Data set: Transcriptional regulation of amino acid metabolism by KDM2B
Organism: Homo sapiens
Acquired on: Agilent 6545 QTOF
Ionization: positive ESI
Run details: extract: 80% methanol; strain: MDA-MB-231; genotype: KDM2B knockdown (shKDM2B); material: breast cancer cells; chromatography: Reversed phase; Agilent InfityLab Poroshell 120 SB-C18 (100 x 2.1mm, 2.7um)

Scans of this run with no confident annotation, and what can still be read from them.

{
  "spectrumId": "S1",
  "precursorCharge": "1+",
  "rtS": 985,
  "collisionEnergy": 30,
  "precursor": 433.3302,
  "ions": [[414.376, 38], [377.192, 35], [237.079, 57], [150.027, 33], [149.023, 767, "C8H5O3+"], [133.087, 32], [98.984, 68], [89.060, 60], [85.102, 732, "C6H13+"], [71.086, 1000, "C5H11+"], [57.071, 509, "C4H9+"]]
}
Likely formula C27H44O4 ([M+H]+, ion C27H45O4+). Class: Benzene and substituted derivatives.
Candidates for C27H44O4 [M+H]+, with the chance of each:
CC(C)CCCCCCCOC(=O)c1ccccc1C(=O)OCCCCCCC(C)C: 0.14
2-O-decyl 1-O-nonyl benzene-1,2-dicarboxylate, CCCCCCCCCCOC(=O)c1ccccc1C(=O)OCCCCCCCCC: 0.09
not listed: 0.77

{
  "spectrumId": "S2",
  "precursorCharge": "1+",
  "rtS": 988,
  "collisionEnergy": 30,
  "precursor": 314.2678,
  "ions": [[300.063, 294], [279.233, 938, "C18H31O2+ loss of H2O + NH3"], [268.236, 481], [267.234, 1000, "C17H31O2+ loss of CH5NO"], [261.222, 181, "C18H29O+ loss of 2 H2O + NH3"], [169.158, 156], [149.023, 285], [137.133, 156, "C10H17+ loss of C8H19NO3"], [135.116, 140], [133.101, 293, "C10H13+ loss of C8H23NO3"], [123.116, 255, "C9H15+ loss of C9H21NO3"], [121.101, 126, "C9H13+ loss of C9H23NO3"], [113.097, 572, "C7H13O+"], [111.117, 150, "C8H15+"], [109.102, 392, "C8H13+"], [107.086, 128, "C8H11+"], [97.102, 283, "C7H13+"], [95.086, 521, "C7H11+"], [92.058, 227], [91.055, 751, "C7H7+"], [85.102, 498, "C6H13+"], [83.086, 368, "C6H11+"], [81.071, 318, "C6H9+"], [71.086, 327, "C5H11+"], [69.963, 137], [69.071, 326, "C5H9+"], [67.055, 164, "C5H7+"], [57.071, 455, "C4H9+"]]
}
Likely formula C18H32O3 ([M+NH4]+, ion C18H36NO3+).

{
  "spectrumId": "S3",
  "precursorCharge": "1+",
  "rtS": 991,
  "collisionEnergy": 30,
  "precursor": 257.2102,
  "ions": [[240.233, 411], [230.247, 1000], [226.179, 277], [203.178, 349], [161.134, 139, "C12H17+ loss of C3H12O3"], [151.112, 147], [147.116, 227], [137.133, 203, "C10H17+ loss of C5H12O3"], [135.118, 137, "C10H15+ loss of C5H14O3"], [133.101, 310, "C10H13+ loss of C5H16O3"], [123.117, 373, "C9H15+ loss of C6H14O3"], [121.101, 270, "C9H13+ loss of C6H16O3"], [119.086, 180, "C9H11+ loss of C6H18O3"], [111.118, 233, "C8H15+ loss of C7H14O3"], [109.101, 582, "C8H13+ loss of C7H16O3"], [107.086, 116, "C8H11+ loss of C7H18O3"], [97.102, 718, "C7H13+ loss of C8H16O3"], [95.086, 706, "C7H11+ loss of C8H18O3"], [93.071, 125, "C7H9+ loss of C8H20O3"], [85.102, 162, "C6H13+ loss of C9H16O3"], [83.086, 777, "C6H11+ loss of C9H18O3"], [81.071, 601, "C6H9+ loss of C9H20O3"], [71.086, 226, "C5H11+ loss of C10H18O3"], [69.071, 767, "C5H9+ loss of C10H20O3"], [67.055, 241, "C5H7+ loss of C10H22O3"], [58.066, 299], [57.071, 275, "C4H9+"], [55.055, 260, "C4H7+"]]
}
Composition C15H29O3+; not identified further.

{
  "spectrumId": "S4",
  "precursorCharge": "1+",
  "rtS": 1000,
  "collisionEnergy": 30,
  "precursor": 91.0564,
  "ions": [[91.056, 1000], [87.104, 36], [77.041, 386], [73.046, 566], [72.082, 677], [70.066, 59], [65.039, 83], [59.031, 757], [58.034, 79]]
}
Precursor loses H2O to 73.046, CH4O to 59.031. Fragments with one fitting formula: 65.039 C5H5+.

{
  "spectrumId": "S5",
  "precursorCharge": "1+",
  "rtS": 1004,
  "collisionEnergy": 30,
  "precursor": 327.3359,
  "ions": [[311.315, 111], [310.312, 1000, "C20H40NO+ loss of NH3"], [281.258, 40], [238.254, 134, "C16H32N+ loss of C4H11NO"], [174.993, 65], [98.985, 630], [97.101, 31], [95.086, 51, "C7H11+"], [85.102, 33], [83.086, 41, "C6H11+"], [81.071, 31], [71.086, 31], [69.071, 38], [57.071, 38]]
}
Tentative composition C20H43N2O+. Possibly formed in the source.

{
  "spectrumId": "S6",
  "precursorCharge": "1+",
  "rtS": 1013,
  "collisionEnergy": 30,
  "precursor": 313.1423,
  "ions": [[300.064, 82], [299.060, 404], [281.257, 56], [271.205, 58], [263.235, 61], [257.153, 177], [226.878, 70], [215.144, 85, "C15H19O+ loss of C4H2O3"], [201.090, 223], [149.023, 504, "C8H5O3+ loss of C11H16O"], [137.133, 60], [135.118, 77, "C10H15+ loss of C9H6O4"], [123.116, 113, "C9H15+ loss of C10H6O4"], [121.101, 78, "C9H13+ loss of C10H8O4"], [111.117, 132, "C8H15+"], [109.101, 234, "C8H13+"], [99.081, 59, "C6H11O+"], [97.102, 219, "C7H13+"], [95.086, 295, "C7H11+"], [91.055, 1000, "C7H7+"], [85.102, 69, "C6H13+"], [83.086, 260, "C6H11+"], [81.071, 176, "C6H9+"], [71.086, 140, "C5H11+"], [69.071, 214, "C5H9+"], [67.055, 64, "C5H7+"], [57.071, 222, "C4H9+"], [55.055, 55, "C4H7+"]]
}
Tentative composition C19H21O4+.
Candidates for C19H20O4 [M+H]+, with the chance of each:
Benzyl butyl phthalate, CCCCOC(=O)c1ccccc1C(=O)OCc1ccccc1: 0.18
2-(1-phenylpentoxycarbonyl)benzoic acid, CCCCC(OC(=O)c1ccccc1C(=O)O)c1ccccc1: 0.03
not listed: 0.79

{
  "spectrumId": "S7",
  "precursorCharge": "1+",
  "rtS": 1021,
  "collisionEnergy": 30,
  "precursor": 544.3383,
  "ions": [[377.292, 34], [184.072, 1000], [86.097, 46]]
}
Tentative composition C28H51NO7P+. This spectrum alone may not be enough to confirm it.

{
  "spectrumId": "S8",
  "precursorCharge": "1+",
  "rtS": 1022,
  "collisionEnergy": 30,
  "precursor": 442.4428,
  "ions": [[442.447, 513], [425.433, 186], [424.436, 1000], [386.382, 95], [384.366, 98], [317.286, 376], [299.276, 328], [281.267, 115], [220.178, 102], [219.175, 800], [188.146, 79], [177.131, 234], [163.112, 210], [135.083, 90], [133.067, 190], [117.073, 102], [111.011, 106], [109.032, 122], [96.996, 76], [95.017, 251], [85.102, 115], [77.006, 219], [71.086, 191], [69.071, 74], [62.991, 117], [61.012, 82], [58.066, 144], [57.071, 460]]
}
Fragments with one fitting formula: 163.112 C11H15O+, 85.102 C6H13+, 71.086 C5H11+, 69.071 C5H9+, 58.066 C3H8N+.

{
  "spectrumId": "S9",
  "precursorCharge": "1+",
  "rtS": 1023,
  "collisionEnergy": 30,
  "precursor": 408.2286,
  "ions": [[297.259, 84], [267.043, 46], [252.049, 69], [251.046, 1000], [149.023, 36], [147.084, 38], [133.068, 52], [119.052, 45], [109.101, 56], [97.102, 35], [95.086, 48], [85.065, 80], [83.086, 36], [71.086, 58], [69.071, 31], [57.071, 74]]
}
Fragments with one fitting formula: 109.101 C8H13+, 85.065 C5H9O+, 71.086 C5H11+.

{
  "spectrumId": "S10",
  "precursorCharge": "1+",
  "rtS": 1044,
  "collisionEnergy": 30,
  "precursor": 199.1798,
  "ions": [[199.181, 1000, "C11H23N2O+ precursor"], [185.031, 125], [182.190, 63], [170.980, 49], [166.986, 105], [163.148, 74], [152.970, 528], [134.958, 330], [132.942, 72], [123.082, 46], [121.101, 83, "C9H13+ loss of C2H10N2O"], [120.980, 102], [111.118, 125, "C8H15+ loss of C3H8N2O"], [107.086, 73, "C8H11+ loss of C3H12N2O"], [106.964, 740], [104.948, 158], [100.076, 354, "C5H10NO+ loss of C6H13N"], [97.102, 104, "C7H13+ loss of C4H10N2O"], [95.086, 78, "C7H11+ loss of C4H12N2O"], [85.065, 62, "C5H9O+ loss of C6H14N2"], [83.086, 208, "C6H11+ loss of C5H12N2O"], [81.071, 101, "C6H9+ loss of C5H14N2O"], [74.097, 908, "C4H12N+ loss of C7H11NO"], [73.040, 560, "C2H5N2O+ loss of C9H18"], [72.045, 67, "C3H6NO+ loss of C8H17N"], [69.071, 254, "C5H9+ loss of C6H14N2O"], [57.071, 49, "C4H9+ loss of C7H14N2O"], [55.055, 49, "C4H7+ loss of C7H16N2O"]]
}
Likely formula C11H22N2O ([M+H]+, ion C11H23N2O+).
Candidates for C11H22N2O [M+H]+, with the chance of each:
3-cyclohexyl-1,1-diethylurea, CCN(CC)C(=O)NC1CCCCC1: 0.10
not listed: 0.90

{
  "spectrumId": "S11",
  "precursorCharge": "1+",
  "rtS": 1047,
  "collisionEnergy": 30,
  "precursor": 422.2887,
  "ions": [[172.141, 53], [171.139, 51, "C10H19O2+"], [151.029, 83], [150.027, 208], [149.023, 1000, "C8H5O3+"], [145.123, 41, "C8H17O2+"], [127.112, 100, "C8H15O+"], [109.101, 67, "C8H13+"], [95.086, 49, "C7H11+"], [86.105, 62], [85.102, 153, "C6H13+"], [83.086, 45, "C6H11+"], [73.041, 34], [72.090, 101], [71.086, 551, "C5H11+"], [69.071, 40], [58.074, 49], [57.071, 362, "C4H9+"]]
}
Likely formula C24H36O5 ([M+NH4]+, ion C24H40NO5+). Class: Benzene and substituted derivatives.

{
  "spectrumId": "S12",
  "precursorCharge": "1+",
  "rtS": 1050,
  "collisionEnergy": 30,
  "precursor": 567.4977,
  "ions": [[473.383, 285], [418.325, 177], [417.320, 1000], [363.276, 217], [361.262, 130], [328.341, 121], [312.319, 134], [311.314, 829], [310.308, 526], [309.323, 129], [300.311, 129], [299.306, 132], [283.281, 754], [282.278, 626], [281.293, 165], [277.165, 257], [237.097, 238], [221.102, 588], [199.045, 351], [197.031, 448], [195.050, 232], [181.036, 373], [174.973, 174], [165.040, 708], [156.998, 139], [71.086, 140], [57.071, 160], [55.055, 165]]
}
Fragments with one fitting formula: 71.086 C5H11+, 55.055 C4H7+.

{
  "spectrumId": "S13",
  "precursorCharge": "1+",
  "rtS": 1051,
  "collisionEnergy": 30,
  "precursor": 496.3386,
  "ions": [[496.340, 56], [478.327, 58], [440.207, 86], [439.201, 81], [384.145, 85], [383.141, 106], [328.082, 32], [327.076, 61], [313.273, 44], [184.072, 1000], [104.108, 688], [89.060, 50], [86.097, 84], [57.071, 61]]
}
Composition C24H51NO7P+; not identified further. A better scan would help confirm this.

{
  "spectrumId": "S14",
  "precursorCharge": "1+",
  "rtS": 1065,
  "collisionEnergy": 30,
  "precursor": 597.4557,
  "ions": [[246.976, 50], [177.111, 63], [133.086, 524, "C6H13O3+"], [89.060, 1000, "C4H9O2+"], [87.044, 51, "C4H7O2+"], [85.102, 32], [71.086, 33], [69.071, 34], [60.082, 68], [59.050, 33], [57.070, 37]]
}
Likely formula C31H64O10 ([M+H]+, ion C31H65O10+).
Candidates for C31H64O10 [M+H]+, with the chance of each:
CCCCCCCCCCCCCOCCOCCOCCOCCOCCOCCOCCOCCOCCO: 0.15
not listed: 0.85

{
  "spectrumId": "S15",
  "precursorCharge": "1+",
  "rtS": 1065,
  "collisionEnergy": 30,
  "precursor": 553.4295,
  "ions": [[497.276, 73], [441.213, 58], [440.205, 57], [385.146, 38], [177.113, 76, "C8H17O4+"], [133.086, 481, "C6H13O3+"], [123.118, 31], [109.101, 42, "C8H13+"], [97.102, 37], [95.086, 54, "C7H11+"], [89.060, 1000, "C4H9O2+"], [87.044, 31], [85.102, 49, "C6H13+"], [83.086, 32], [81.071, 36], [71.086, 57, "C5H11+"], [57.071, 68, "C4H9+"]]
}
Likely formula C29H60O9 ([M+H]+, ion C29H61O9+). Class: Organooxygen compounds. A better scan would help confirm this.
Candidates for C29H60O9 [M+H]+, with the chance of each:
CCCCCCCCCCCCCOCCOCCOCCOCCOCCOCCOCCOCCO: 0.25
CCCCCCC(C)CCCCCOCCOCCOCCOCCOCCOCCOCCOCCO (in silico): 0.03
not listed: 0.72

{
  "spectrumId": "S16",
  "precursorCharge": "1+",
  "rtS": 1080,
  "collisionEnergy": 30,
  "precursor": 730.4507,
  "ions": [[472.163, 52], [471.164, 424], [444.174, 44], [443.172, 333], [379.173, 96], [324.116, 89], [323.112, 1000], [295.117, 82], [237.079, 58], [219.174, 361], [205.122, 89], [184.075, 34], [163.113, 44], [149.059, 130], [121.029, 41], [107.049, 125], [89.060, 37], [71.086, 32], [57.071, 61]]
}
Likely formula C41H60O10 ([M+NH4]+, ion C41H64NO10+).

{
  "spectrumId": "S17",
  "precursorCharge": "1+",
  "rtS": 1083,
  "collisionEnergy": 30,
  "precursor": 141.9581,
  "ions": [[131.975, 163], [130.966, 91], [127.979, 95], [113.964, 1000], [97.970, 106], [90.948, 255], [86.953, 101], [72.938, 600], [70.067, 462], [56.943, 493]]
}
Reads as inorganic or metal-containing ion.

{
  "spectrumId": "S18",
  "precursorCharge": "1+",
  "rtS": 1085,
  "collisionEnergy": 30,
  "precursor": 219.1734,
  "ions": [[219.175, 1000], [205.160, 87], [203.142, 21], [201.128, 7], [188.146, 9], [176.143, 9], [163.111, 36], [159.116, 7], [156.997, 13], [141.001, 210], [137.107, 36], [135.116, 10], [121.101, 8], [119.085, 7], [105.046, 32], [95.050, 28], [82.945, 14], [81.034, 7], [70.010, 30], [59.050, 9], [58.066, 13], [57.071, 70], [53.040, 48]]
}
Tentative composition C15H23O+.

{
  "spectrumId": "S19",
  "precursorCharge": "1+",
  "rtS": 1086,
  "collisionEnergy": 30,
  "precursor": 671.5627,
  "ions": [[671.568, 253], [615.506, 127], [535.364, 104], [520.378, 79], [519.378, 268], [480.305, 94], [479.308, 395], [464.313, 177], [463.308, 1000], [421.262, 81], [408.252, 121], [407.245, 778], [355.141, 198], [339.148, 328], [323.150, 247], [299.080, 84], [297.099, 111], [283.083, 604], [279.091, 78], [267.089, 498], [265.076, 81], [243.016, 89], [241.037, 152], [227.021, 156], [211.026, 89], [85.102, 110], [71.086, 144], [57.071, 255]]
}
Precursor loses C4H8 to 615.506. Fragments with one fitting formula: 85.102 C6H13+, 71.086 C5H11+.
